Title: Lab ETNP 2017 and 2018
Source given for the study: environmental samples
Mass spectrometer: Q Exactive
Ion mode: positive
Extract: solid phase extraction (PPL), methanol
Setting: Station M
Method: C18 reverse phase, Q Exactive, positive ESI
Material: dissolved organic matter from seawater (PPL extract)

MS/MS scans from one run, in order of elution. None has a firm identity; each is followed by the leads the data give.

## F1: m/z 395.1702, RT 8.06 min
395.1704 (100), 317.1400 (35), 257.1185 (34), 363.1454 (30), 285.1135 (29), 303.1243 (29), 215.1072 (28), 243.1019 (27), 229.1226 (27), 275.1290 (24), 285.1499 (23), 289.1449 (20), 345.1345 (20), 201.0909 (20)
Precursor loses C6H12O6 to 215.1072. Assigned ions: 363.1454 C19H23O7+, 257.1185 C16H17O3+, 215.1072 C14H15O2+. Ion C20H27O8+, likely [M+H]+ of C20H26O8; structure open. Estimated probability 0.97.

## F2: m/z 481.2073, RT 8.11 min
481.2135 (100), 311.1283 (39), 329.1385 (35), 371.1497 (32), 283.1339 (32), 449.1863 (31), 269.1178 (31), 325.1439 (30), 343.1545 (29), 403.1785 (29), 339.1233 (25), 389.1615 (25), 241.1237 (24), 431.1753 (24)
Assigned ions: 371.1497 C21H23O6+, 329.1385 C19H21O5+. Ion C24H33O10+, likely [M+H]+ of C24H32O10; structure open. Estimated probability 0.84.

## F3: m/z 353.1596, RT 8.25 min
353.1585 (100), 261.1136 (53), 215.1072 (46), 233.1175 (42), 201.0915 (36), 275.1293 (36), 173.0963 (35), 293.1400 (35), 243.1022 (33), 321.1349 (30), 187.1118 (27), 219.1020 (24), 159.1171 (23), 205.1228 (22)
Precursor loses C6H12O6 to 173.0963. Fragments: 233.1175 C14H17O3+, 215.1072 C14H15O2+, 201.0915 C13H13O2+. Ion C18H25O7+, likely [M+H]+ of C18H24O7; structure open. Estimated probability 0.88.

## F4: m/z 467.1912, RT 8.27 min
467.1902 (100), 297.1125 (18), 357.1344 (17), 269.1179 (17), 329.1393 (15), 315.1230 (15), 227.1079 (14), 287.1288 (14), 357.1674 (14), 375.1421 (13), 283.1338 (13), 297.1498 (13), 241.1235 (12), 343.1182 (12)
Precursor loses C6H12O6 to 287.1288. Ion C23H31O10+, likely [M+H]+ of C23H30O10; structure open. Estimated probability 0.86.

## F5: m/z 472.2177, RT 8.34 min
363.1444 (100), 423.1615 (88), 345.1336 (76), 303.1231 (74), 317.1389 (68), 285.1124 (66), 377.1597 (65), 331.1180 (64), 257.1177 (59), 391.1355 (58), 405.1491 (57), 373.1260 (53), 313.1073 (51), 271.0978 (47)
Ion C22H34NO10+, likely [M+NH4]+ of C22H30O10; structure open.

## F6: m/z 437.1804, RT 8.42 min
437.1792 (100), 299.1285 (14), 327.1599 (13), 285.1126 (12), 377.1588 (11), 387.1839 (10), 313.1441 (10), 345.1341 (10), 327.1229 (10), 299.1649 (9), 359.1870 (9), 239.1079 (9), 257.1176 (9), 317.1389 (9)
Precursor loses C2H4O2 to 377.1588, C6H12O6 to 257.1176. Fragment formulas: 377.1588 C20H25O7+, 327.1599 C20H23O4+, 299.1285 C18H19O4+, 285.1126 C17H17O4+. Tentative composition C22H29O9+. Estimated probability 0.57.

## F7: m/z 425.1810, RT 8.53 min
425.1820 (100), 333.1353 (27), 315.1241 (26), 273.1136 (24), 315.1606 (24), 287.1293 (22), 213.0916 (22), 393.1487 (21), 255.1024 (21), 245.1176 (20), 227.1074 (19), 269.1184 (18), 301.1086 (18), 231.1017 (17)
Precursor loses C6H12O6 to 245.1176. Composition C21H29O9+; not identified further. Estimated probability 0.98.

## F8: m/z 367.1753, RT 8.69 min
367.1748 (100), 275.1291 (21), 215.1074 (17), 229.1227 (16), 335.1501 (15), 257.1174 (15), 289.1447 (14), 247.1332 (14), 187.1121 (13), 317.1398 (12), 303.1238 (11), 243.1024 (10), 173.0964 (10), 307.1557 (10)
Precursor loses CH4O to 335.1501, C6H12O6 to 187.1121. Composition C19H27O7+; not identified further. Estimated probability 1.00.

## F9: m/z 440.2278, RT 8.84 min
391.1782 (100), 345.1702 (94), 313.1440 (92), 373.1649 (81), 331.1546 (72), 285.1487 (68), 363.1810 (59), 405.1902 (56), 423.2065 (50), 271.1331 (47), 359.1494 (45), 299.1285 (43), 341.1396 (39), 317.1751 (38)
Precursor loses H2O + NH3 to 405.1902. Ion C22H34NO8+, likely [M+NH4]+ of C22H30O8; structure open. Estimated probability 0.97.

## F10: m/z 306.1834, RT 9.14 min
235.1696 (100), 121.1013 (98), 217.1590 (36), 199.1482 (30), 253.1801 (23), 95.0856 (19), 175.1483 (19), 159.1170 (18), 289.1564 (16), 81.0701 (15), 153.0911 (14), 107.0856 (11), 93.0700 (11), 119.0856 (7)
Precursor loses NH3 to 289.1564. Fragments with one fitting formula: 159.1170 C12H15+, 121.1013 C9H13+, 119.0856 C9H11+, 107.0856 C8H11+, 95.0856 C7H11+, 93.0700 C7H9+, 81.0701 C6H9+. Formula: undetermined. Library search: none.

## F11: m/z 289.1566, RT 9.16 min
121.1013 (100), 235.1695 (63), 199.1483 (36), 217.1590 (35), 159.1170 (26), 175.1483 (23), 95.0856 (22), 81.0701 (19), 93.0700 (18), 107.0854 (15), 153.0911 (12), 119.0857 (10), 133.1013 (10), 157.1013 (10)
Tentative composition C16H26KO2+. This ion alone may not settle the call. Estimated probability 0.52.

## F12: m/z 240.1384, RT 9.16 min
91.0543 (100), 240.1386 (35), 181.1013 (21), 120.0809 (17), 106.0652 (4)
[M+H]+ of C16H17NO; best candidate, uncertain: N,N-dibenzylacetamide, CC(=O)N(Cc1ccccc1)Cc1ccccc1. Estimated probability 0.59.
Candidates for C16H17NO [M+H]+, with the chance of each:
  N,N-dibenzylacetamide, CC(=O)N(Cc1ccccc1)Cc1ccccc1 0.59
  something else 0.41

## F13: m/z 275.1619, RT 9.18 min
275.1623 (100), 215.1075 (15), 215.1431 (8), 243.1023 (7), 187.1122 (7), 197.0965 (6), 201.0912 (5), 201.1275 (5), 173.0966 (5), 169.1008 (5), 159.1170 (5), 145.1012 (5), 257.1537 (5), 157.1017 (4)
Ion C15H24NaO3+, likely [M+Na]+ of C15H24O3; structure open. This ion alone may not settle the call. Estimated probability 0.89.

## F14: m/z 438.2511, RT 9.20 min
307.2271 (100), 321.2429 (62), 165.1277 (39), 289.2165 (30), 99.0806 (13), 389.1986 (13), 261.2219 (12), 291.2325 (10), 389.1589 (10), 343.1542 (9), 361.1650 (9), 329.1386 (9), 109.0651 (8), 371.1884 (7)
Fragments with one fitting formula: 165.1277 C11H17O+, 109.0651 C7H9O+, 99.0806 C6H11O+. Formula: undetermined. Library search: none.

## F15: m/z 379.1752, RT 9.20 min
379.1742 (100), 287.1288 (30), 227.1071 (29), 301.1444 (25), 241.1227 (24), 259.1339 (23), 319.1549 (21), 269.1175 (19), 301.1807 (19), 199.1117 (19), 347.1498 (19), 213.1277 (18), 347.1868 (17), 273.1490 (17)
Precursor loses CH4O to 347.1498, C2H4O2 to 319.1549, C6H12O6 to 199.1117. Ion C20H27O7+, likely [M+H]+ of C20H26O7; structure open. Estimated probability 0.72.

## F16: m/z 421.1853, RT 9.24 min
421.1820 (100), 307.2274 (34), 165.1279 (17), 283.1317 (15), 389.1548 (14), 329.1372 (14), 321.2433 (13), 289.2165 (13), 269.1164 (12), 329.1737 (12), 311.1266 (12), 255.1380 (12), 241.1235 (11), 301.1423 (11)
Fragments with one fitting formula: 165.1279 C11H17O+. Formula: undetermined. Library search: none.

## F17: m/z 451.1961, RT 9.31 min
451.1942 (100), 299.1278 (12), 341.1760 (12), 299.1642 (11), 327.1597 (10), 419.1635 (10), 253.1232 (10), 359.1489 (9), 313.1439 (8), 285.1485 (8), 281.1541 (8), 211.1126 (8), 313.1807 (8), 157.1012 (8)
Tentative composition C23H31O9+. This scan alone may not settle the call. Estimated probability 0.77.

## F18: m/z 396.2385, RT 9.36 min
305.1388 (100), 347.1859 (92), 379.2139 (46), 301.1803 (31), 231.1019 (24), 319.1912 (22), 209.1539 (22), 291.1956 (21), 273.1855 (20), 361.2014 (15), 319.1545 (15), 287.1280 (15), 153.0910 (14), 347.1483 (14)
Precursor loses H2O + NH3 to 361.2014. Ion C21H34NO6+, likely [M+NH4]+ of C21H30O6; structure open. Estimated probability 0.98.

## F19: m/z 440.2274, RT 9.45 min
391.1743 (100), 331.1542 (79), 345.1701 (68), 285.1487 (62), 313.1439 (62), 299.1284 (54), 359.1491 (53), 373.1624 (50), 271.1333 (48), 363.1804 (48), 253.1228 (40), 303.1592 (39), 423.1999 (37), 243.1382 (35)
Precursor loses NH3 to 423.1999. Ion C22H34NO8+, likely [M+NH4]+ of C22H30O8; structure open. Estimated probability 0.97.

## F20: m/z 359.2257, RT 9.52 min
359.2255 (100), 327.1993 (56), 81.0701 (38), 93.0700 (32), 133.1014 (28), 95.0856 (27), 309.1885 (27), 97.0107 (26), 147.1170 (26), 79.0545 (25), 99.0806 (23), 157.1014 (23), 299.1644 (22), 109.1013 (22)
Precursor loses CH4O to 327.1993. Fragments with one fitting formula: 157.1014 C12H13+, 147.1170 C11H15+, 133.1014 C10H13+, 99.0806 C6H11O+, 95.0856 C7H11+, 93.0700 C7H9+, 81.0701 C6H9+, 79.0545 C6H7+. Formula candidates: C19H35O4S+ (score 0.49, explains 91%). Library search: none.

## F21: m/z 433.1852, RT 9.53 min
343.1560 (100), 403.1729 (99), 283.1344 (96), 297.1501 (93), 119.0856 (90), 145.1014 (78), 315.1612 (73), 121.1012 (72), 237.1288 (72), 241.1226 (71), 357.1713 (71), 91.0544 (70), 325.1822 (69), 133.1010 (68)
Tentative composition C21H30NaO8+. This ion alone may not settle the call. Estimated probability 0.63.

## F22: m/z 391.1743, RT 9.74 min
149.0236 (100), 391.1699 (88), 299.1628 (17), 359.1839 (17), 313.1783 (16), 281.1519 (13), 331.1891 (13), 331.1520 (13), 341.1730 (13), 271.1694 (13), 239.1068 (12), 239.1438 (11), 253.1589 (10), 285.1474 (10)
Formula: undetermined. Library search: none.

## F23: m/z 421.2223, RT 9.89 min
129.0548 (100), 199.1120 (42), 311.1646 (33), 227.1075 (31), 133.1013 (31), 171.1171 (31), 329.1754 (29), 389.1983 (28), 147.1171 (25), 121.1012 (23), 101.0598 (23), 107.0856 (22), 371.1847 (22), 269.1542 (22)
Fragments with one fitting formula: 171.1171 C13H15+, 147.1171 C11H15+, 133.1013 C10H13+, 129.0548 C6H9O3+, 121.1012 C9H13+, 107.0856 C8H11+, 101.0598 C5H9O2+. Formula candidates: C23H33O7+ (score 0.81, explains 91%). Top candidate: [M+H]+ of C23H32O7. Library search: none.

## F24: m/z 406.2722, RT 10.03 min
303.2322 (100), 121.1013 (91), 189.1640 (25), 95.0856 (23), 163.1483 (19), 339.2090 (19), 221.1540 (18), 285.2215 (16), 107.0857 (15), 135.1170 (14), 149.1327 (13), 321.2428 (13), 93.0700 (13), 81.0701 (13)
Fragments with one fitting formula: 163.1483 C12H19+, 149.1327 C11H17+, 135.1170 C10H15+, 121.1013 C9H13+, 107.0857 C8H11+, 95.0856 C7H11+, 93.0700 C7H9+, 81.0701 C6H9+. Formula candidates: C20H41NO5P+ (score 0.26, explains 100%). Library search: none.

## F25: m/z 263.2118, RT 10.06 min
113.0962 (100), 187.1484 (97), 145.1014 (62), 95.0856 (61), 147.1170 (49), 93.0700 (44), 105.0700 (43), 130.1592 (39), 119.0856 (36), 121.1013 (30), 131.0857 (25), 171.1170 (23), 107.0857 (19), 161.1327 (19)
Fragments with one fitting formula: 147.1170 C11H15+, 145.1014 C11H13+, 130.1592 C8H20N+, 119.0856 C9H11+, 113.0962 C7H13O+, 105.0700 C8H9+, 95.0856 C7H11+, 93.0700 C7H9+. Formula candidates: C16H27N2O+ (score 0.56, explains 97%). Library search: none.

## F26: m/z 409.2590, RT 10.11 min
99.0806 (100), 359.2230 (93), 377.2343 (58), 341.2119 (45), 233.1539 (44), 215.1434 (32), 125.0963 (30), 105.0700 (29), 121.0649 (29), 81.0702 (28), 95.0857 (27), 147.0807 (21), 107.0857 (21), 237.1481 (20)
Fragment formulas: 359.2230 C22H31O4+, 341.2119 C22H29O3+, 233.1539 C15H21O2+, 99.0806 C6H11O+. Tentative composition C23H37O6+. Estimated probability 0.59.

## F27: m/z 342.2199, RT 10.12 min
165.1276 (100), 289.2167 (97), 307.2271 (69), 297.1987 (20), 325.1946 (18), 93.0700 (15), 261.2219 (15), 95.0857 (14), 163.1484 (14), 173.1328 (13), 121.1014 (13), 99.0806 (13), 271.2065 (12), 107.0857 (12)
Precursor loses NH3 to 325.1946, CH3NO to 297.1987. Fragments with one fitting formula: 173.1328 C13H17+, 165.1276 C11H17O+, 163.1484 C12H19+, 121.1014 C9H13+, 107.0857 C8H11+, 99.0806 C6H11O+, 95.0857 C7H11+, 93.0700 C7H9+. Formula: undetermined. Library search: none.

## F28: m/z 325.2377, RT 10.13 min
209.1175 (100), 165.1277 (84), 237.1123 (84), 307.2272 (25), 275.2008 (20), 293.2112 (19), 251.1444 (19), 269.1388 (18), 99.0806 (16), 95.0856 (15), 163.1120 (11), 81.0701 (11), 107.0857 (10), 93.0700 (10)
Precursor loses H2O to 307.2272, CH4O to 293.2112. Ion C19H33O4+, likely [M+H]+ of C19H32O4; structure open. Estimated probability 0.76.

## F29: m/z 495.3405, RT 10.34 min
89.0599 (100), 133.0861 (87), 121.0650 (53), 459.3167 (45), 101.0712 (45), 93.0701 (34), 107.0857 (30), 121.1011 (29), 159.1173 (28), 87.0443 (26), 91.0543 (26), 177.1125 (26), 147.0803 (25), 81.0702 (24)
Fragments with one fitting formula: 159.1173 C12H15+, 133.0861 C6H13O3+, 121.1011 C9H13+, 121.0650 C8H9O+, 107.0857 C8H11+, 101.0712 C4H9N2O+, 93.0701 C7H9+, 89.0599 C4H9O2+. Formula: undetermined. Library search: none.
